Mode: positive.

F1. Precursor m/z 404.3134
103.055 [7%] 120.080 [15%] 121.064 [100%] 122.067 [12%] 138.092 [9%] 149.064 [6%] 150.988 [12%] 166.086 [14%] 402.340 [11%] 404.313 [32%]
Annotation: A weak lead: FA 18:1 amide of norvaline, C23H43NO3, [M+Na]+. This ion alone may not settle the call. (p = 0.53). Eluted at 12.1 min.
Peak formulas, by exact mass: 404.313 = C23H43NNaO3+ (precursor); 166.086 = C9H12NO2+; 138.092 = C8H12NO+; 121.064 = C8H9O+; 120.080 = C8H10N+; 103.055 = C8H7+

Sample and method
Listed for the study as a whole: Homo sapiens, Rattus norvegicus
Mass spectrometer: maXis
Preparation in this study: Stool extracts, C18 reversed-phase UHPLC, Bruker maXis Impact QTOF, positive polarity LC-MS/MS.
Sample metadata: method: C18 RP-UHPLC, positive mode, Bruker maXis Impact; material: stool
Project: Global Stool Dataset - C18-LC-MS/MS Positive polarity
MassIVE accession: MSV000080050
